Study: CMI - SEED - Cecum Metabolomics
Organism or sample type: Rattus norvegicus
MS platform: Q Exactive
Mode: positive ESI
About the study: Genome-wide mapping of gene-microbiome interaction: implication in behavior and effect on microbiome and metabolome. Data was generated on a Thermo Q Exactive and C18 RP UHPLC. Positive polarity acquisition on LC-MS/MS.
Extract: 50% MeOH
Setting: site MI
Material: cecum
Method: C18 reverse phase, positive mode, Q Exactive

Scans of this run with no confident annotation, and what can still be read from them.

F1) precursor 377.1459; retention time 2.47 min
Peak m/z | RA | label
377.1447 | 856 | C17H21N4O6+ precursor
244.0908 | 80 | 
243.0874 | 999 | C12H11N4O2+ from *n1c2nc(=O)[nH]c(=O)c-2nc2cc(C)c(C)cc21
220.0401 | 69 | 
212.1050 | 54 | 
71.0497 | 52 | C4H7O+
69.0338 | 123 | C4H5O+
57.0338 | 67 | C3H5O+
Assignment: [M+H]+ of C17H20N4O6, probably Riboflavin, Cc1cc2nc3c(=O)[nH]c(=O)nc-3n(CC(O)C(O)C(O)CO)c2cc1C. Class: Pteridines and derivatives.
Ranked candidates for C17H20N4O6 [M+H]+: Riboflavin, Cc1cc2nc3c(=O)[nH]c(=O)nc-3n(CC(O)C(O)C(O)CO)c2cc1C, p=89% | other, p=11%

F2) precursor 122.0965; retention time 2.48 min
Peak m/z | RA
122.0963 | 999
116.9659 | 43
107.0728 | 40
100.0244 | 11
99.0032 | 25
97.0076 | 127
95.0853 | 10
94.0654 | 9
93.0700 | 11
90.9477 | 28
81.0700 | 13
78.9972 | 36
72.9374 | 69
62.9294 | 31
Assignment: Ion formula probably C8H12N+. A better scan would help confirm this.

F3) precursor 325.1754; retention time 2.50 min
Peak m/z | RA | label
325.1755 | 999 | C16H25N2O5+ precursor
305.7114 | 46 | 
277.3344 | 42 | 
225.1234 | 98 | C11H17N2O3+ (C5H8O2 lost)
180.1028 | 244 | C10H14NO2+ (C6H11NO3 lost)
146.0924 | 160 | 
Assignment: Ion formula probably C16H25N2O5+. A better scan would help confirm this.
